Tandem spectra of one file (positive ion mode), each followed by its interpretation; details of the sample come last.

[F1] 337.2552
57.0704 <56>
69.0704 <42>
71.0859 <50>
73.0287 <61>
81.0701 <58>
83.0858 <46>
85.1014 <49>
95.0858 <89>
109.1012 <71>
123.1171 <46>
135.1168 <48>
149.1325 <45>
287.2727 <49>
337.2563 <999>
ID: Low-mass fragments fit 149.1325 C11H17+, 135.1168 C10H15+, 123.1171 C9H15+, 109.1012 C8H13+, 95.0858 C7H11+, 85.1014 C6H13+, 83.0858 C6H11+, 81.0701 C6H9+, 73.0287 C3H5O2+, 71.0859 C5H11+, 69.0704 C5H9+, 57.0704 C4H9+. Formula: undetermined. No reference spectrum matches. tR 5.7 min.

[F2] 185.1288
83.0858 <24>
98.0601 <61> "C5H8NO+ (loss of C4H9NO)"
100.0758 <67> "C5H10NO+ (loss of C4H7NO)"
114.9564 <23>
116.9721 <30>
117.9798 <60>
121.9663 <30>
125.1074 <257> "C7H13N2+ (loss of C2H4O2)"
126.0914 <999> "C7H12NO+ (loss of C2H5NO)"
127.0950 <25>
143.1180 <138> "C7H15N2O+ (loss of C2H2O)"
185.1286 <195> "precursor"
ID: Tentatively N-[3-(2-oxopyrrolidin-1-yl)propyl]acetamide, CC(=O)NCCCN1CCCC1=O (C9H16N2O2, [M+H]+). Estimated probability 0.67. tR 5.6 min.
Possible structures for C9H16N2O2 [M+H]+ (probability): N-[3-(2-oxopyrrolidin-1-yl)propyl]acetamide, CC(=O)NCCCN1CCCC1=O (67%) | not listed (33%)

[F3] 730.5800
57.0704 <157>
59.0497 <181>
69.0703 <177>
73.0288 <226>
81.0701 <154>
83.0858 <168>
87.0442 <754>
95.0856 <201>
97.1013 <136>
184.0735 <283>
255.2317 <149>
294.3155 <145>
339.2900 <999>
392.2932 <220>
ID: Low-mass fragments fit 97.1013 C7H13+, 95.0856 C7H11+, 87.0442 C4H7O2+, 83.0858 C6H11+, 81.0701 C6H9+, 73.0288 C3H5O2+, 69.0703 C5H9+, 59.0497 C3H7O+, 57.0704 C4H9+. Tentative formulas, best first: C41H80NO9+, score 0.41. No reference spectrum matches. tR 5.5 min.

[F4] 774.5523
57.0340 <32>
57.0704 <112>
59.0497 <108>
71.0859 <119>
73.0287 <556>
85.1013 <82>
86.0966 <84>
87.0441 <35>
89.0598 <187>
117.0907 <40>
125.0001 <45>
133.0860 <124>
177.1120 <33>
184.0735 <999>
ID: Low-mass fragments fit 89.0598 C4H9O2+, 86.0966 C5H12N+, 85.1013 C6H13+, 73.0287 C3H5O2+, 71.0859 C5H11+, 59.0497 C3H7O+, 57.0704 C4H9+. Commonly read as 89.0598 (polyethylene glycol unit), though other structures fit. Formula: undetermined. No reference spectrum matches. tR 5.6 min.

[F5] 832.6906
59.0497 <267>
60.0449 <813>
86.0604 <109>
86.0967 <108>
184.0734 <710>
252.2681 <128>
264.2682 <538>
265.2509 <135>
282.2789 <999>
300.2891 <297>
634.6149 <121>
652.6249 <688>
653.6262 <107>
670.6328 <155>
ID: Losses from the precursor: C6H12O6 to 652.6249. Low-mass fragments fit 86.0967 C5H12N+, 86.0604 C4H8NO+, 60.0449 C2H6NO+, 59.0497 C3H7O+. Formula: undetermined. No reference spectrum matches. tR 5.6 min.

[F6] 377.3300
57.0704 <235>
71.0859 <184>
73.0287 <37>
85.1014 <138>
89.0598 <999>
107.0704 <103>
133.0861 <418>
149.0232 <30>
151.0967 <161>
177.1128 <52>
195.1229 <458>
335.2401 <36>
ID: Low-mass fragments fit 107.0704 C4H11O3+, 89.0598 C4H9O2+, 85.1014 C6H13+, 71.0859 C5H11+, 57.0704 C4H9+. Commonly read as 89.0598 (polyethylene glycol unit), though other structures fit. Formula: undetermined. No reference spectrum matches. tR 5.6 min.

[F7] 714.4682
59.0497 <56> "C3H7O+"
72.0448 <50> "C3H6NO+"
87.0442 <40>
107.0495 <46> "C7H7O+ hydroxybenzyl"
141.0659 <166> "C6H9N2O2+"
159.0767 <999> "C6H11N2O3+"
219.1750 <43> "C15H23O+"
259.1694 <120> "C17H23O2+"
260.1718 <99>
307.1283 <623> "C15H19N2O5+"
325.1404 <59> "C15H21N2O6+"
363.1912 <71> "C19H27N2O5+"
473.1926 <542> "C24H29N2O8+"
474.1937 <55>
ID: Likely Antioxidant 697, CC(C)(C)c1cc(CCC(=O)OCCNC(=O)C(=O)NCCOC(=O)CCc2cc(C(C)(C)C)c(O)c(C(C)(C)C)c2)cc(C(C)(C)C)c1O (C40H60N2O8, [M+NH4]+). Likely class: Carboxylic acids and derivatives. This scan alone may not settle the call. Estimated probability 0.78. tR 5.6 min.
Possible structures for C40H60N2O8 [M+NH4]+ (probability): Antioxidant 697, CC(C)(C)c1cc(CCC(=O)OCCNC(=O)C(=O)NCCOC(=O)CCc2cc(C(C)(C)C)c(O)c(C(C)(C)C)c2)cc(C(C)(C)C)c1O (78%) | not listed (22%)

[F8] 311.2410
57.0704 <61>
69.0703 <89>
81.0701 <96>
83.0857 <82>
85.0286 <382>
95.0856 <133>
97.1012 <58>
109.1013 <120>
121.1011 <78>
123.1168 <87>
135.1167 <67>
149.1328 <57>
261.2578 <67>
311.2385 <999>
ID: Low-mass fragments fit 149.1328 C11H17+, 135.1167 C10H15+, 123.1168 C9H15+, 121.1011 C9H13+, 109.1013 C8H13+, 97.1012 C7H13+, 95.0856 C7H11+, 85.0286 C4H5O2+, 83.0857 C6H11+, 81.0701 C6H9+, 69.0703 C5H9+, 57.0704 C4H9+. Formula: undetermined. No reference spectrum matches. tR 5.6 min.

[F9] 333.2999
57.0704 <419> "C4H9+"
71.0859 <369> "C5H11+"
85.1014 <244> "C6H13+"
89.0598 <999>
90.0631 <20>
107.0704 <62> "C4H11O3+"
133.0860 <148>
151.0966 <491> "C6H15O4+"
283.2423 <27>
ID: [M+H]+ of C19H40O4; a weak lead is 2-[2-(2-tridecoxyethoxy)ethoxy]ethanol, CCCCCCCCCCCCCOCCOCCOCCO or something close to it. Likely class: Organooxygen compounds. Estimated probability 0.65. tR 5.6 min.
Possible structures for C19H40O4 [M+H]+ (probability): 2-[2-(2-tridecoxyethoxy)ethoxy]ethanol, CCCCCCCCCCCCCOCCOCCOCCO (65%) | 2-[2-[2-(11-methyldodecoxy)ethoxy]ethoxy]ethanol, CC(C)CCCCCCCCCCOCCOCCOCCO (4%) | not listed (31%)

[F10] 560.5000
50.0725 <8>
51.9227 <7>
59.0496 <87> "C3H7O+"
95.0855 <10> "C7H11+"
224.0280 <12>
412.8520 <9>
434.6587 <10>
560.5037 <999> "precursor"
ID: Tentatively the lipid Cer 34:1;O2 (C34H67NO3, [M+Na]+). Another ion of the same compound would help confirm this. Estimated probability 0.56. tR 5.6 min.

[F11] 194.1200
58.0656 <201> "C3H8N+"
76.0395 <68> "C2H6NO2+"
89.0599 <192>
91.0543 <149> "C7H7+"
93.0700 <67> "C7H9+"
105.0337 <210> "C7H5O+ (loss of C4H11NO)"
119.0492 <102> "C8H7O+ (loss of C3H9NO)"
120.0445 <84> "C7H6NO+ (loss of C4H10O)"
133.1009 <90> "C10H13+ (loss of CH3NO2)"
135.0442 <534> "C8H7O2+ (loss of C3H9N)"
135.1170 <91> "C10H15+ (loss of CHNO2)"
146.0967 <84> "C10H12N+ (loss of CH4O2)"
177.0544 <126>
194.1178 <999> "precursor"
ID: Ion C11H16NO2+, likely [M+H]+ of C11H15NO2; structure open. Estimated probability 0.81. tR 5.6 min.

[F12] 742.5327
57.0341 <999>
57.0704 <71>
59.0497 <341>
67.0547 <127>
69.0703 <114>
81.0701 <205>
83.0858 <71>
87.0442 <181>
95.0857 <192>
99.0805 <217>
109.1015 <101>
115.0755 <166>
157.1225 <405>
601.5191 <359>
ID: Low-mass fragments fit 115.0755 C6H11O2+, 109.1015 C8H13+, 95.0857 C7H11+, 87.0442 C4H7O2+, 83.0858 C6H11+, 81.0701 C6H9+, 69.0703 C5H9+, 67.0547 C5H7+, 59.0497 C3H7O+, 57.0704 C4H9+, 57.0341 C3H5O+. Formula: undetermined. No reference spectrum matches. tR 5.6 min.

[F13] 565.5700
264.2678 <152> "C18H34N+"
265.2718 <50>
281.2949 <303> "C18H37N2+"
282.2788 <997> "C18H36NO+"
283.2840 <84>
299.3049 <258> "C18H39N2O+"
309.3258 <331> "C20H41N2+"
310.3096 <999> "C20H40NO+"
311.3126 <62>
327.3360 <218> "C20H43N2O+"
565.5671 <129> "precursor"
ID: [M+H]+ of C36H72N2O2; probably N-[2-(hexadecanoylamino)ethyl]octadecanamide, CCCCCCCCCCCCCCCCCC(=O)NCCNC(=O)CCCCCCCCCCCCCCC or a near isomer. Likely class: Fatty Acyls. Estimated probability 0.73. tR 5.6 min.
Possible structures for C36H72N2O2 [M+H]+ (probability): N-[2-(hexadecanoylamino)ethyl]octadecanamide, CCCCCCCCCCCCCCCCCC(=O)NCCNC(=O)CCCCCCCCCCCCCCC (73%) | not listed (27%)

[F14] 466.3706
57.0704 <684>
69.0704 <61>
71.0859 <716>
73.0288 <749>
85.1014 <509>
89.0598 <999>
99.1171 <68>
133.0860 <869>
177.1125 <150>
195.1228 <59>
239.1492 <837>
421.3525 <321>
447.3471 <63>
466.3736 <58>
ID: Low-mass fragments fit 99.1171 C7H15+, 89.0598 C4H9O2+, 85.1014 C6H13+, 73.0288 C3H5O2+, 71.0859 C5H11+, 69.0704 C5H9+, 57.0704 C4H9+. Commonly read as 89.0598 (polyethylene glycol unit), though other structures fit. Formula: undetermined. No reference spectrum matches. tR 5.6 min.

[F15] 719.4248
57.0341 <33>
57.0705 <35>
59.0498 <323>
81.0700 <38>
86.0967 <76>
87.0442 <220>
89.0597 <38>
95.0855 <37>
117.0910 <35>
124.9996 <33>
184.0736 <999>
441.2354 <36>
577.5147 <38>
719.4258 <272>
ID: Low-mass fragments fit 87.0442 C4H7O2+, 86.0967 C5H12N+, 59.0498 C3H7O+. Formula: undetermined. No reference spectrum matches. tR 5.7 min.

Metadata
Organism: Homo sapiens
Instrument: Q Exactive
Clinical group: healthy
Extract: methanol
Method: C18 positive ESI, Q Exactive
Material: urine
Project: Amerindians UrbanizationGradient
